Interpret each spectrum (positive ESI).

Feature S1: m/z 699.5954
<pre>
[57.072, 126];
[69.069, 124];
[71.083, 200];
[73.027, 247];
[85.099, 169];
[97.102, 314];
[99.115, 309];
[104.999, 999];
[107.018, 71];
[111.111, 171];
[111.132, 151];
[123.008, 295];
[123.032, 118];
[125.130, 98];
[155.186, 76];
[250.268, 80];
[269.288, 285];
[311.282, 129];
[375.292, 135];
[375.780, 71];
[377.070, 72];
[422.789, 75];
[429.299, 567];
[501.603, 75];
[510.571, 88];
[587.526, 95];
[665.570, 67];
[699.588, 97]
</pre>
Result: Best ion formula, uncertain: C42H83O5S+. This scan alone may not settle the call. Confidence 0.67. Retention time: 8.7 min.
Chance of each structure for C42H82O5S [M+H]+: octadecyl 3-(3-octadecoxy-3-oxopropyl)sulfinylpropanoate, CCCCCCCCCCCCCCCCCCOC(=O)CCS(=O)CCC(=O)OCCCCCCCCCCCCCCCCCC (0.17); other (0.83)

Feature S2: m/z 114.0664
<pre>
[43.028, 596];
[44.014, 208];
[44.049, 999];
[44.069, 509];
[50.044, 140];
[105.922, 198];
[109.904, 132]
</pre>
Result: Best ion formula, uncertain: C4H8N3O+. This spectrum alone may not be enough to confirm it. Confidence 0.71. Retention time: 9.0 min.
Chance of each structure for C4H7N3O [M+H]+: Creatinine, CN1CC(=O)NC1=N (0.44); other (0.56)

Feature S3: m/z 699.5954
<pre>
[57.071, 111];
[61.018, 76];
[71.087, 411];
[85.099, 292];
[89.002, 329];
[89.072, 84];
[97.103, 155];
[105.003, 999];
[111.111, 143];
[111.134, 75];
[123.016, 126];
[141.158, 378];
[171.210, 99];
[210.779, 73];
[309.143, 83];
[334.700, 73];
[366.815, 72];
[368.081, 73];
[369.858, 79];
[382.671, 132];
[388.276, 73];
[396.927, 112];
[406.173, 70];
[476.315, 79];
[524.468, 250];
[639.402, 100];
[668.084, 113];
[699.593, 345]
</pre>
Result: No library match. No confident formula. Fragments with one fitting formula: 171.210 C12H27+, 89.072 C3H9N2O+. Retention time: 9.0 min.

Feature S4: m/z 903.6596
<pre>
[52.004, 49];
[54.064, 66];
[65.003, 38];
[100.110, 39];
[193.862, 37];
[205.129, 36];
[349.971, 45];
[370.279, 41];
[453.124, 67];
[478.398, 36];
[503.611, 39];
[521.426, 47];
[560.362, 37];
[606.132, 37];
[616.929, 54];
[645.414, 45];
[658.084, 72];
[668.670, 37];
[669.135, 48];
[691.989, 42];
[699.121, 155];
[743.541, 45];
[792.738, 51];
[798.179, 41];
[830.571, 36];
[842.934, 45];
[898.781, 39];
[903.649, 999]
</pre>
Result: Best ion formula, uncertain: C59H92KO4+. Another ion of the same compound would help confirm this. Retention time: 9.1 min.

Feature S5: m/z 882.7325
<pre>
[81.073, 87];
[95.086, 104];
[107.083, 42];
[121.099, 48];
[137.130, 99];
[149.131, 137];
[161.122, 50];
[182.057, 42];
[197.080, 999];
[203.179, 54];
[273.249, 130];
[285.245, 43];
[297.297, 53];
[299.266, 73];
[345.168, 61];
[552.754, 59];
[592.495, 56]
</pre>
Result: Main product ions: 203.179 C15H23+, 197.080 C10H13O4+, 149.131 C11H17+, 95.086 C7H11+. C59H96NO4+; most likely C59H92O4 as [M+NH4]+. No structure assigned. Likely class: Prenol lipids. Confidence 0.89. Retention time: 9.1 min.
Chance of each structure for C59H92O4 [M+NH4]+: Ubiquinol, COc1c(O)c(C)c(CC=C(C)CCC=C(C)CCC=C(C)CCC=C(C)CCC=C(C)CCC=C(C)CCC=C(C)CCC=C(C)CCC=C(C)CCC=C(C)C)c(O)c1OC (0.47); other (0.53)

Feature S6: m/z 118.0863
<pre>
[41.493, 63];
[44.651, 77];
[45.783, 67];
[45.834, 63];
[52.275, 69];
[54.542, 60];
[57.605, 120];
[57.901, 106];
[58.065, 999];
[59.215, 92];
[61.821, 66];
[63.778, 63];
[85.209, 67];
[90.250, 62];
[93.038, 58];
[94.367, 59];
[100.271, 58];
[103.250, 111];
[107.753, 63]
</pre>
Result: Ion formula C5H12NO2+; adduct and structure open. Confidence 0.99. Retention time: 9.2 min.

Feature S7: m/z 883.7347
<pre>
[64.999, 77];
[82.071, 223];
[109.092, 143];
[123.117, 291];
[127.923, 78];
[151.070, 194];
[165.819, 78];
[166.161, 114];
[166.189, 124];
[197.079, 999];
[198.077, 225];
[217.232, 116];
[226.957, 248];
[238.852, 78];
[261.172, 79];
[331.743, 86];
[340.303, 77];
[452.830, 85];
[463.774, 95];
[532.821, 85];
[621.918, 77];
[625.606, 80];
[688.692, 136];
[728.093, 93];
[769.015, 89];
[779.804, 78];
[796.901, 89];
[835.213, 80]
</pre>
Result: Best ion formula, uncertain: C59H96NO4+. The selected precursor is its M+1 isotope peak. Confidence 0.84. Retention time: 9.2 min.

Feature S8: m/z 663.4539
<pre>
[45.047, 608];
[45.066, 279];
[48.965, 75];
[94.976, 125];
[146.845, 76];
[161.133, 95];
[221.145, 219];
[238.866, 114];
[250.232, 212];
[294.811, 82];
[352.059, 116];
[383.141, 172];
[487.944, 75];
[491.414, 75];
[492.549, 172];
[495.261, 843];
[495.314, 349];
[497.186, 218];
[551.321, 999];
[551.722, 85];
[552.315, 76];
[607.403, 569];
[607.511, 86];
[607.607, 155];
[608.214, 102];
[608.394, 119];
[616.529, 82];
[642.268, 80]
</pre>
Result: C42H64O4P+; most likely C42H63O4P as [M+H]+. No structure assigned. Some main peaks are unassigned, so the spectrum may be mixed. Retention time: 9.3 min.

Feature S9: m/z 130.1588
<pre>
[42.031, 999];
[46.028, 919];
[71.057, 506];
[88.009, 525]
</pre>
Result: Ion formula C8H20N+; adduct and structure open. Some main peaks are unassigned, so the spectrum may be mixed. Retention time: 9.4 min.

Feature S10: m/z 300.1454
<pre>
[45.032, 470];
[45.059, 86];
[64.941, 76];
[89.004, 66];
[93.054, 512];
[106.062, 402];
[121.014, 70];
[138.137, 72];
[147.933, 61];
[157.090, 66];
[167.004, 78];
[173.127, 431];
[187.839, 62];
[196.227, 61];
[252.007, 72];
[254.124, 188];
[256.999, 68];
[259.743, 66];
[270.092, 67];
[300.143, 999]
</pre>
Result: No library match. No confident formula. Fragments with one fitting formula: 93.054 C3H9O3+, 45.032 C2H5O+. Retention time: 9.6 min.

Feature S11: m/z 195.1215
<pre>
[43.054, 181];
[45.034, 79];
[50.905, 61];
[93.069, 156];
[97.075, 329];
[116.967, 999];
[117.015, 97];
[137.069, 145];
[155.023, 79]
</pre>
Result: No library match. No confident formula. Fragments with one fitting formula: 45.034 C2H5O+, 43.054 C3H7+. Retention time: 9.7 min.

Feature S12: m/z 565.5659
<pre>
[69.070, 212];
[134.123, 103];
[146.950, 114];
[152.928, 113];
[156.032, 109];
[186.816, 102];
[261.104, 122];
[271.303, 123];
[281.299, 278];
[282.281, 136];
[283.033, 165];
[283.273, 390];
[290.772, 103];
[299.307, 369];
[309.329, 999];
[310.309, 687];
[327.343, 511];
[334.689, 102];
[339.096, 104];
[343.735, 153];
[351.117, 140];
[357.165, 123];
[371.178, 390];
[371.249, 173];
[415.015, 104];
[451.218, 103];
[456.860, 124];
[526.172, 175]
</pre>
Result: Assigned ions: 310.309 C20H40NO+, 283.273 C17H35N2O+, 69.070 C5H9+. C36H73N2O2+; most likely C36H72N2O2 as [M+H]+. No structure assigned. Some main peaks are unassigned, so the spectrum may be mixed. Retention time: 9.8 min.

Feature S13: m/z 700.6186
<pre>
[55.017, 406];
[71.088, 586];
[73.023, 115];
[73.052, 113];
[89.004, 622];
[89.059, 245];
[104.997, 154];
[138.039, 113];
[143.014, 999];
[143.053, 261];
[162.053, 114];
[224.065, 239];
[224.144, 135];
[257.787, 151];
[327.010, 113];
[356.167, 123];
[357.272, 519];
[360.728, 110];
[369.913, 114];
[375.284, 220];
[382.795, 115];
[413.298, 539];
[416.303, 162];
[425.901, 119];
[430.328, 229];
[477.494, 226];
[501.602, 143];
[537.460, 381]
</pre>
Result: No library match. No confident formula. Fragments with one fitting formula: 89.059 C4H9O2+, 55.017 C3H3O+. Retention time: 9.8 min.

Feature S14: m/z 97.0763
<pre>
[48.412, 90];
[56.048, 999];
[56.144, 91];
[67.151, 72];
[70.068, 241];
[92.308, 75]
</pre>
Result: Ion formula C5H9N2+; adduct and structure open. Likely class: Azoles. Confidence 1.00. Retention time: 9.9 min.

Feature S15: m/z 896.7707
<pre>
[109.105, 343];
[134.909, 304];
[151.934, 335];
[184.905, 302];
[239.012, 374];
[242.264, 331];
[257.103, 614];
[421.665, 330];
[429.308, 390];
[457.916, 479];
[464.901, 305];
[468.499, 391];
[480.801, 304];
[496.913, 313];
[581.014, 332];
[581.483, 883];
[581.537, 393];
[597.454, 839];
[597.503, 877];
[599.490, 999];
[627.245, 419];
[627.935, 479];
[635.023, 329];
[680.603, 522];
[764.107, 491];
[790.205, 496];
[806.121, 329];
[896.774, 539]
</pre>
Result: Best ion formula, uncertain: C57H102NO6+. Retention time: 10.0 min.

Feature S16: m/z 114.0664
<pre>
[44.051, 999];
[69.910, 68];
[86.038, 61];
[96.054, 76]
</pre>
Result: Best ion formula, uncertain: C4H8N3O+. This scan alone may not settle the call. Retention time: 10.1 min.

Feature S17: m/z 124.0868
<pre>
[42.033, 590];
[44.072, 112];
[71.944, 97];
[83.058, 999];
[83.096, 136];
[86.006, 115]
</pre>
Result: Ion formula C6H10N3+; adduct and structure open. This scan alone may not settle the call. Some main peaks are unassigned, so the spectrum may be mixed. Retention time: 10.1 min.

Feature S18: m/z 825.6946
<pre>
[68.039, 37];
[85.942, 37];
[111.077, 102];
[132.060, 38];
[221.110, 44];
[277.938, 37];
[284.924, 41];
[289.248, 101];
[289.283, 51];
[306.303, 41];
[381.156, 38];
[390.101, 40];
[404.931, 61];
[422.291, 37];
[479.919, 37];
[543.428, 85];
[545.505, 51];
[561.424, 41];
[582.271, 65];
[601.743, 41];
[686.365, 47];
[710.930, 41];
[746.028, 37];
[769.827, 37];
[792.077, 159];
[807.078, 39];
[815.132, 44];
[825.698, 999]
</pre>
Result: Ion formula C51H94NaO6+; adduct and structure open. Another ion of the same compound would help confirm this. Retention time: 10.2 min.

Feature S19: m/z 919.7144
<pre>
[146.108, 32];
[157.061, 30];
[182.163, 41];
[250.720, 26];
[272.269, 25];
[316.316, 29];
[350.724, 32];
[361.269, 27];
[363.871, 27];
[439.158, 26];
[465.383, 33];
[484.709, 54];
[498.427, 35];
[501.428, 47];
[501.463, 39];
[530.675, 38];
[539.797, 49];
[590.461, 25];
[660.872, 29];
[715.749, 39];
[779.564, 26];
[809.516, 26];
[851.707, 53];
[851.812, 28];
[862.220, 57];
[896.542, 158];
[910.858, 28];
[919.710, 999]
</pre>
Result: Ion formula C57H100KO6+; adduct and structure open. Another ion of the same compound would help confirm this. Retention time: 10.3 min.

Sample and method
Study design: Urine metabolomics of patients with minimal change disease and focal segmental glomerulosclerosis compared with healthy controls, to understand glomerular disease pathophysiology. These runs are pooled urine samples per group acquired for MS/MS in positive mode.
Preparation in this study: Urine frozen at -80 C; analysed by Q-TOF LC-MS/MS in positive mode; pooled group samples injected at two volumes.
Sample: run type: pooled QC; method: Q-TOF LC-MS/MS positive mode
Data set: Metabolomics Workbench ST000329 - GNPS - Minimal change disease and focal segmental sclerosis in urine
